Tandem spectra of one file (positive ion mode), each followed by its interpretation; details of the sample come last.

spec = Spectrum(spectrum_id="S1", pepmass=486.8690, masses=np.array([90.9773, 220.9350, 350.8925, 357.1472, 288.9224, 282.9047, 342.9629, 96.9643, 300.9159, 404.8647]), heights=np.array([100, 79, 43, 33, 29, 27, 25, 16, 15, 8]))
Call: Reads as inorganic or metal-containing ion. RT 34.1 min. Collision energy 27.5.

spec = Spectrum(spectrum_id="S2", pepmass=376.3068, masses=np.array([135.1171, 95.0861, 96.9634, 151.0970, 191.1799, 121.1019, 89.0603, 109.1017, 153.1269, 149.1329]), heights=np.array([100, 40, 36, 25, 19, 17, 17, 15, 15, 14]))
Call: Ion formula probably C20H42NO5+. RT 34.0 min. Collision energy 27.5.
Fragment ions: 191.1799 C14H23+ | 153.1269 C10H17O+ | 151.0970 C6H15O4+ | 149.1329 C11H17+ | 135.1171 C10H15+ | 121.1019 C9H13+ | 109.1017 C8H13+ | 95.0861 C7H11+

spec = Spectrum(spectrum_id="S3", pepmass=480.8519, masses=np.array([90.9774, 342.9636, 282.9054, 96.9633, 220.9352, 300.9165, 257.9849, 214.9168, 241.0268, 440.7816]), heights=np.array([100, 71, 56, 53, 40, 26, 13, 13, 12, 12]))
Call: Reads as inorganic or metal-containing ion. RT 34.0 min. Collision energy 27.5.

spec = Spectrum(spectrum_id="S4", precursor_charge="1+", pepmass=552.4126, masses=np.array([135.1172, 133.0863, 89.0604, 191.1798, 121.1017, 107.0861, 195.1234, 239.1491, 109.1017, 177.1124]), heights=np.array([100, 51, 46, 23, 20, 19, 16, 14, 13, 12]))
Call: Ion formula probably C28H58NO9+. RT 34.1 min. Collision energy 27.5.
Fragment ions: 239.1491 C10H23O6+ | 195.1234 C8H19O5+ | 191.1798 C14H23+ | 177.1124 C8H17O4+ | 135.1172 C10H15+ | 133.0863 C6H13O3+ | 121.1017 C9H13+ | 109.1017 C8H13+ | 107.0861 C8H11+ | 89.0604 C4H9O2+

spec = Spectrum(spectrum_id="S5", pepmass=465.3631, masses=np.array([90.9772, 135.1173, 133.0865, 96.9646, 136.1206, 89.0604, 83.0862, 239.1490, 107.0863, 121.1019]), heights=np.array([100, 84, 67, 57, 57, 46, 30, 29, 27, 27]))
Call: Low-mass fragments fit 135.1173 C10H15+, 133.0865 C6H13O3+, 121.1019 C9H13+, 107.0863 C8H11+, 89.0604 C4H9O2+, 83.0862 C6H11+. No confident formula. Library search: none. RT 34.0 min. Collision energy 27.5.

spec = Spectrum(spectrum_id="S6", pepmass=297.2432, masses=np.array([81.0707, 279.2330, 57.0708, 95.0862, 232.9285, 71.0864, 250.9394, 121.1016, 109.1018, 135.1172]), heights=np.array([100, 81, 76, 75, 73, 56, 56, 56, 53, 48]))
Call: Ion C18H33O3+, likely [M+H]+ of C18H32O3; structure open. RT 33.9 min. Collision energy 27.5.
Fragment ions: 279.2330 C18H31O2+ | 135.1172 C10H15+ | 121.1016 C9H13+ | 109.1018 C8H13+ | 95.0862 C7H11+ | 81.0707 C6H9+ | 71.0864 C5H11+ | 57.0708 C4H9+

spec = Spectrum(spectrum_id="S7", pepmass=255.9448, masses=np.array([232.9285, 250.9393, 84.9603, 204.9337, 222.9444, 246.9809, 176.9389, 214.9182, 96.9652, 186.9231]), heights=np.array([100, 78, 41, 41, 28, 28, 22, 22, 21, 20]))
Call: Reads as inorganic or metal-containing ion. RT 34.0 min. Collision energy 27.5.

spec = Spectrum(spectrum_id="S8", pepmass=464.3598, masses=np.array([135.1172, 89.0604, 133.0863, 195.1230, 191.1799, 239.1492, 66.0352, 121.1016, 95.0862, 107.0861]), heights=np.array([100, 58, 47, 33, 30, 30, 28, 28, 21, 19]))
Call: Candidate ion formulas, none certain: C24H50NO7+ (88% of fragment height). The first would be C24H46O7 as [M+NH4]+. Under C24H50NO7+: assigned ions: 239.1492 C10H23O6+, 195.1230 C8H19O5+, 191.1799 C14H23+, 135.1172 C10H15+, 121.1016 C9H13+, 107.0861 C8H11+, 95.0862 C7H11+. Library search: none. RT 34.1 min. Collision energy 27.5.

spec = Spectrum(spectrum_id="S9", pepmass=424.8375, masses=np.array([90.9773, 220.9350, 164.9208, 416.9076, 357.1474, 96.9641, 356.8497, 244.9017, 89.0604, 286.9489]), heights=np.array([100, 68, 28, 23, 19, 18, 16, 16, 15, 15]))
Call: Reads as inorganic or metal-containing ion. The spectrum may be mixed. RT 34.0 min. Collision energy 27.5.

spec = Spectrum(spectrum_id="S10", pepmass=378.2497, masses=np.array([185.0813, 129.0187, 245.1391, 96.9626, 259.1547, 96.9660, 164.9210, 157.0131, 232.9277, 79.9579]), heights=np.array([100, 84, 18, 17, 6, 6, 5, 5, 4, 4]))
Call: [M+NH4]+ of C18H32O7, probably Tributyl citrate, CCCCOC(=O)CC(O)(CC(=O)OCCCC)C(=O)OCCCC. RT 34.0 min. Collision energy 27.5.
Fragment ions: 259.1547 C13H23O5+ | 245.1391 C12H21O5+ | 185.0813 C9H13O4+ | 157.0131 C6H5O5+ | 129.0187 C5H5O4+
Candidates for C18H32O7 [M+NH4]+, with the chance of each: 72% Tributyl citrate, CCCCOC(=O)CC(O)(CC(=O)OCCCC)C(=O)OCCCC | 5% tris(2-methylpropyl) 2-hydroxypropane-1,2,3-tricarboxylate, CC(C)COC(=O)CC(O)(CC(=O)OCC(C)C)C(=O)OCC(C)C | 3% dibutyl 2-(1-butylperoxyethenyl)-2-hydroxybutanedioate, C=C(OOCCCC)C(O)(CC(=O)OCCCC)C(=O)OCCCC | 20% none of these

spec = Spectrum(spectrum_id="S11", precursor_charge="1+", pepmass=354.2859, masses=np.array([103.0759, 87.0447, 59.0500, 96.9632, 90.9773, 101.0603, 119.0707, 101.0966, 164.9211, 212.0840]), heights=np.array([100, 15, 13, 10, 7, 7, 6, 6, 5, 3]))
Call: Ion C17H40NO6+, likely [M+NH4]+ of C17H36O6; structure open. A better scan would help confirm this. RT 34.1 min. Collision energy 27.5.
Fragment ions: 119.0707 C5H11O3+ | 103.0759 C5H11O2+ | 101.0966 C6H13O+ | 101.0603 C5H9O2+ | 87.0447 C4H7O2+ | 59.0500 C3H7O+
Candidates for C17H36O6 [M+NH4]+, with the chance of each: 38% CCCCOCCOCCOCOCCOCCOCCCC | 62% none of these

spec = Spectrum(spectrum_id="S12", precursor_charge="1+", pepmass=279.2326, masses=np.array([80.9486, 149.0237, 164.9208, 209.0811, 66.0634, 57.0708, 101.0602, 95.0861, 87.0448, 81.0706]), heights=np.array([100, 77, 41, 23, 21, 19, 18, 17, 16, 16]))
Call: Composition C18H31O2+; not identified further. A better scan would help confirm this. Some main peaks are unassigned, so the spectrum may be mixed. The spectrum may be mixed. RT 34.0 min. Collision energy 27.5.

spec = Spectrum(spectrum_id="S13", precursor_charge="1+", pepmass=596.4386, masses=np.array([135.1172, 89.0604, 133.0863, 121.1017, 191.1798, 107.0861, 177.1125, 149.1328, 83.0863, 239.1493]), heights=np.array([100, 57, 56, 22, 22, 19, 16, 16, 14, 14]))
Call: Ion formula probably C30H62NO10+. RT 34.1 min. Collision energy 27.5.
Fragment ions: 239.1493 C10H23O6+ | 191.1798 C14H23+ | 177.1125 C8H17O4+ | 149.1328 C11H17+ | 135.1172 C10H15+ | 133.0863 C6H13O3+ | 121.1017 C9H13+ | 107.0861 C8H11+ | 89.0604 C4H9O2+ | 83.0863 C6H11+

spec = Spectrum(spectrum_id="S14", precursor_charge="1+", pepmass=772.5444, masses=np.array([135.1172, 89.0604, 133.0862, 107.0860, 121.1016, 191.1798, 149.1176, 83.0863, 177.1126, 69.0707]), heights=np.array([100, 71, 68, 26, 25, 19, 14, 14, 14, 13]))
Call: Ion formula probably C38H78NO14+. The call may need more than this one scan. RT 34.1 min. Collision energy 27.5.
Fragment ions: 191.1798 C14H23+ | 177.1126 C8H17O4+ | 149.1176 C7H17O3+ | 135.1172 C10H15+ | 133.0862 C6H13O3+ | 121.1016 C9H13+ | 107.0860 C8H11+ | 89.0604 C4H9O2+ | 83.0863 C6H11+ | 69.0707 C5H9+

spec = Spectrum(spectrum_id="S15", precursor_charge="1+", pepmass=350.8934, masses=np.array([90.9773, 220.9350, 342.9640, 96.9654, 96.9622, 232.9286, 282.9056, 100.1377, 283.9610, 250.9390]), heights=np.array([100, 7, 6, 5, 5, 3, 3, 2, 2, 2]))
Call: Reads as inorganic or metal-containing ion. RT 33.9 min. Collision energy 27.5.

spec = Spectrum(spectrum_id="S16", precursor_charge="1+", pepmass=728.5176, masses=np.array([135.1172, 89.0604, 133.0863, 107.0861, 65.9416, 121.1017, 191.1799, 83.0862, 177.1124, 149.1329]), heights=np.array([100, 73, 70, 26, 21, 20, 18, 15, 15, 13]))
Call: Ion formula probably C36H74NO13+. The call may need more than this one scan. RT 34.0 min. Collision energy 27.5.
Fragment ions: 191.1799 C14H23+ | 177.1124 C8H17O4+ | 149.1329 C11H17+ | 135.1172 C10H15+ | 133.0863 C6H13O3+ | 121.1017 C9H13+ | 107.0861 C8H11+ | 89.0604 C4H9O2+ | 83.0862 C6H11+
Candidates for C36H70O13 [M+NH4]+, with the chance of each: 12% CCCCCCCCCC(=O)OCCOCCOCCOCCOCCOCCOCCOCCOCCOCCOC(=O)CCCCC | 8% CCCCC(CC)C(=O)OCCOCCOCCOCCOCCOCCOCCOCCOCCOCCOC(=O)C(CC)CCCC | 4% CCCCCCCC(=O)OCCOCCOCCOCCOCCOCCOCCOCCOCCOCCOC(=O)C(CC)CCCC | 76% none of these

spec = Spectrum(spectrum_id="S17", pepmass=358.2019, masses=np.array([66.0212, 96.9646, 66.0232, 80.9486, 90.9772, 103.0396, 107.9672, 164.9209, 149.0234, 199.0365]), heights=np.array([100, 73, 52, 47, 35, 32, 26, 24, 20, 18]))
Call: Ion formula probably C21H28NO4+. A better scan would help confirm this. Some main peaks are unassigned, so the spectrum may be mixed. The spectrum may be mixed. RT 34.1 min. Collision energy 27.5.

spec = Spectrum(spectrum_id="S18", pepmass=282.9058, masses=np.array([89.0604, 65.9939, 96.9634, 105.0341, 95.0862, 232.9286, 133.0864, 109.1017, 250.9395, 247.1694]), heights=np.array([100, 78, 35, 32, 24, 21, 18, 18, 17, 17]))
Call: No confident formula. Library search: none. The spectrum may be mixed. RT 34.0 min. Collision energy 27.5.

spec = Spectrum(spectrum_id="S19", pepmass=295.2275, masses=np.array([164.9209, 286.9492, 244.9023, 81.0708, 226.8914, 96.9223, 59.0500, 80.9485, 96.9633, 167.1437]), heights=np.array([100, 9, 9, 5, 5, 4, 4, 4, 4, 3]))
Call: Ion formula probably C18H31O3+. A better scan would help confirm this. Some main peaks are unassigned, so the spectrum may be mixed. The spectrum may be mixed. RT 34.1 min. Collision energy 27.5.

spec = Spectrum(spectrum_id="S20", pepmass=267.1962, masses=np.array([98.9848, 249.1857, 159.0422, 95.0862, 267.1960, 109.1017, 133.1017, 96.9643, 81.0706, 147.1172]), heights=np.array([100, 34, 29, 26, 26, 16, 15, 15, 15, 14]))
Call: Composition C16H27O3+; not identified further. RT 34.1 min. Collision energy 27.5.
Fragment ions: 267.1960 C16H27O3+ (precursor) | 249.1857 C16H25O2+ | 147.1172 C11H15+ | 133.1017 C10H13+ | 109.1017 C8H13+ | 95.0862 C7H11+ | 81.0706 C6H9+

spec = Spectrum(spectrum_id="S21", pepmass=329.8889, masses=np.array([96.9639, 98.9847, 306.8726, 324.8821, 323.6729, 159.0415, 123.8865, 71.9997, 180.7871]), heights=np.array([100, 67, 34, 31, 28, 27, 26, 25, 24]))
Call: Reads as inorganic or metal-containing ion. RT 34.0 min. Collision energy 27.5.

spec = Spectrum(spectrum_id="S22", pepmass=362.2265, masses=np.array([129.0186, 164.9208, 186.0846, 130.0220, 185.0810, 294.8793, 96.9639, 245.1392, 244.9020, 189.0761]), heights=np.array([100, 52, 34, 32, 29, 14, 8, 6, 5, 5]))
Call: Composition C18H33O7+; not identified further. What was isolated is the M+1 isotope of that ion. RT 34.0 min. Collision energy 27.5.

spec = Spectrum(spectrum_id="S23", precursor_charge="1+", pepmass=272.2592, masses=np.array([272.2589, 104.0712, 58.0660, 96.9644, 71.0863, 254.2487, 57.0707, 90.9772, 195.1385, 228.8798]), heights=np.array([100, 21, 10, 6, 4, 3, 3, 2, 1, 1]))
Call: [M+H]+ of C16H33NO2; probably 2-(Dodecyldimethylammonio)acetate, CCCCCCCCCCCC[N+](C)(C)CC(=O)[O-] or a near isomer. RT 33.9 min. Collision energy 27.5.
Fragment ions: 272.2589 C16H34NO2+ (precursor) | 254.2487 C16H32NO+ | 104.0712 C4H10NO2+ | 71.0863 C5H11+ | 58.0660 C3H8N+ | 57.0707 C4H9+
Candidates for C16H33NO2 [M+H]+, with the chance of each: 71% 2-(Dodecyldimethylammonio)acetate, CCCCCCCCCCCC[N+](C)(C)CC(=O)[O-] | 29% none of these

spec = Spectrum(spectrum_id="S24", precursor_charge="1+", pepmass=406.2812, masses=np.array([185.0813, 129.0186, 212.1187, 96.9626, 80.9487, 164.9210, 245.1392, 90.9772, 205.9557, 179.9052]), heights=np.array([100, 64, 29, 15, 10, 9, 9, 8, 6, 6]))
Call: Ion C20H40NO7+, likely [M+NH4]+ of C20H36O7; structure open. A better scan would help confirm this. RT 34.0 min. Collision energy 27.5.
Fragment ions: 245.1392 C12H21O5+ | 185.0813 C9H13O4+ | 129.0186 C5H5O4+
Candidates for C20H36O7 [M+NH4]+, with the chance of each: 16% CCCCCCOC(=O)C(O)(CC(=O)OCCCC)CC(=O)OCCCC | 9% CCCCCCOC(=O)CC(O)(CC(=O)OCCCC)C(=O)OCCCC (in silico) | 75% none of these

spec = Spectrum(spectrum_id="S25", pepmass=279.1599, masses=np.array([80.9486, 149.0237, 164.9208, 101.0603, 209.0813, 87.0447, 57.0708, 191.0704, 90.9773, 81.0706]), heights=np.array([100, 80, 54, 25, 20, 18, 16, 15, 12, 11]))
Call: Ion formula probably C16H23O4+. The spectrum may be mixed. RT 34.0 min. Collision energy 27.5.
Fragment ions: 209.0813 C11H13O4+ | 191.0704 C11H11O3+ | 149.0237 C8H5O3+ | 101.0603 C5H9O2+ | 87.0447 C4H7O2+ | 81.0706 C6H9+ | 57.0708 C4H9+
Candidates for C16H22O4 [M+H]+, with the chance of each: 7% Octyl hydrogen phthalate, CCCCCCCCOC(=O)c1ccccc1C(=O)O | 5% 2-Methyl butyl propyl phthalate, CCCOC(=O)c1ccccc1C(=O)OCC(C)CC | 5% Diisobutyl phthalate, CC(C)COC(=O)c1ccccc1C(=O)OCC(C)C | 4% Dibutyl phthalate, CCCCOC(=O)c1ccccc1C(=O)OCCCC | 79% none of these

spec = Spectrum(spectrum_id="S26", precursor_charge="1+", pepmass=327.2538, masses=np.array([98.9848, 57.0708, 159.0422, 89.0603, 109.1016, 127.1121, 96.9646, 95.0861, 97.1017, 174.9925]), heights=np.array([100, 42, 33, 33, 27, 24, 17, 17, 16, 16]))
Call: Ion C19H35O4+, likely [M+H]+ of C19H34O4; structure open. A better scan would help confirm this. The spectrum may be mixed. RT 34.1 min. Collision energy 27.5.
Fragment ions: 127.1121 C8H15O+ | 109.1016 C8H13+ | 97.1017 C7H13+ | 95.0861 C7H11+ | 57.0708 C4H9+

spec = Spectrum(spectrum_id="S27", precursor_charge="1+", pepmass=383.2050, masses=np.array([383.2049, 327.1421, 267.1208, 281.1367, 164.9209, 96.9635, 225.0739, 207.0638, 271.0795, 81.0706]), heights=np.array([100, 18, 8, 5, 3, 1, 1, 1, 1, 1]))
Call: [M+Na]+ of C18H32O7, probably Tributyl citrate, CCCCOC(=O)CC(O)(CC(=O)OCCCC)C(=O)OCCCC. RT 34.1 min. Collision energy 27.5.
Fragment ions: 383.2049 C18H32NaO7+ (precursor) | 327.1421 C14H24NaO7+ | 281.1367 C13H22NaO5+ | 267.1208 C12H20NaO5+ | 225.0739 C9H14NaO5+
Candidates for C18H32O7 [M+Na]+, with the chance of each: 88% Tributyl citrate, CCCCOC(=O)CC(O)(CC(=O)OCCCC)C(=O)OCCCC | 6% tris(2-methylpropyl) 2-hydroxypropane-1,2,3-tricarboxylate, CC(C)COC(=O)CC(O)(CC(=O)OCC(C)C)C(=O)OCC(C)C | 6% none of these

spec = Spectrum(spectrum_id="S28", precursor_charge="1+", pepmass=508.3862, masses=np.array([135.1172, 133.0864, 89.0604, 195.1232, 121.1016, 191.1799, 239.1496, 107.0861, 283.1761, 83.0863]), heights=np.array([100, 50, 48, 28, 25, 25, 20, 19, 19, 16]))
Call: Ion C26H54NO8+, likely [M+NH4]+ of C26H50O8; structure open. RT 34.1 min. Collision energy 27.5.
Fragment ions: 283.1761 C12H27O7+ | 239.1496 C10H23O6+ | 195.1232 C8H19O5+ | 191.1799 C14H23+ | 135.1172 C10H15+ | 133.0864 C6H13O3+ | 121.1016 C9H13+ | 107.0861 C8H11+ | 89.0604 C4H9O2+ | 83.0863 C6H11+

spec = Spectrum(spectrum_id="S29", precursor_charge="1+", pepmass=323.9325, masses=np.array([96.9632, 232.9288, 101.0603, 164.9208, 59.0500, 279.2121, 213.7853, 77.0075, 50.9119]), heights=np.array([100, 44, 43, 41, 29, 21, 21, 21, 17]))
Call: Reads as inorganic or metal-containing ion. RT 34.0 min. Collision energy 27.5.

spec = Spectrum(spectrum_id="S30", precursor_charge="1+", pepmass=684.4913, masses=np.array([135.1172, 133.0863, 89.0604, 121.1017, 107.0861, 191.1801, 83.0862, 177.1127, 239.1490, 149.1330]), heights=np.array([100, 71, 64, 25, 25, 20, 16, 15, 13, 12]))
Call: Ion formula probably C34H70NO12+. RT 34.0 min. Collision energy 27.5.
Fragment ions: 239.1490 C10H23O6+ | 191.1801 C14H23+ | 177.1127 C8H17O4+ | 149.1330 C11H17+ | 135.1172 C10H15+ | 133.0863 C6H13O3+ | 121.1017 C9H13+ | 107.0861 C8H11+ | 89.0604 C4H9O2+ | 83.0862 C6H11+
Candidates for C34H66O12 [M+NH4]+, with the chance of each: 21% CC(C)CC(C)(C#CC(C)(CC(C)C)OCCOCCOCCOCCOCCO)OCCOCCOCCOCCOCCO | 79% none of these

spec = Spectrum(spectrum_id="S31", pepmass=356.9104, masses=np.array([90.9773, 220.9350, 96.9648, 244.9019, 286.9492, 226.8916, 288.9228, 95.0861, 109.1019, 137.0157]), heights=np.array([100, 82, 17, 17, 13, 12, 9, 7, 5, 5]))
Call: Reads as inorganic or metal-containing ion. A better scan would help confirm this. The spectrum may be mixed. RT 34.0 min. Collision energy 27.5.

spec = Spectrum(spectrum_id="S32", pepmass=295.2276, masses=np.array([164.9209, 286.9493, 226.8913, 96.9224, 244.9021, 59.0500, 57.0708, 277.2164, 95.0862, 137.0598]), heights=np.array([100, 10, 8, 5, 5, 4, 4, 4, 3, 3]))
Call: Ion formula probably C18H31O3+. A better scan would help confirm this. Some main peaks are unassigned, so the spectrum may be mixed. The spectrum may be mixed. RT 33.9 min. Collision energy 27.5.

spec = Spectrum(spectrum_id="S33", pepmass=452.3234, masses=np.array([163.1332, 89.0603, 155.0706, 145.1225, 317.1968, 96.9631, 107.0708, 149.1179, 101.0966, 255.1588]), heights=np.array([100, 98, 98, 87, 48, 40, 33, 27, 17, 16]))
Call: [M+NH4]+ of C22H42O8, probably Bis[2-(2-butoxyethoxy)ethyl] hexandioate, CCCCOCCOCCOC(=O)CCCCC(=O)OCCOCCOCCCC. RT 34.0 min. Collision energy 27.5.
Fragment ions: 163.1332 C8H19O3+ | 155.0706 C8H11O3+ | 149.1179 C7H17O3+ | 145.1225 C8H17O2+ | 107.0708 C4H11O3+ | 101.0966 C6H13O+ | 89.0603 C4H9O2+
Candidates for C22H42O8 [M+NH4]+, with the chance of each: 76% Bis[2-(2-butoxyethoxy)ethyl] hexandioate, CCCCOCCOCCOC(=O)CCCCC(=O)OCCOCCOCCCC | 24% none of these

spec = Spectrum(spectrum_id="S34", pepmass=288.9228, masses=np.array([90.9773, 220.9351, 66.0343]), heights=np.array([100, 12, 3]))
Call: Reads as inorganic or metal-containing ion. A better scan would help confirm this. RT 33.9 min. Collision energy 27.5.

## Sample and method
Organism or sample type: Homo sapiens
Mass spectrometer: Thermo Q Exactive Orbitrap
Sample: extract: acetonitrile phase (polar lipids); material: adipose tissue; clinical group: healthy; sample source: Abdominal WAT; chromatography: Reversed phase; Thermo Accucore C18 (150 x 2.1mm,2.6um); extraction phase: ACN
Title: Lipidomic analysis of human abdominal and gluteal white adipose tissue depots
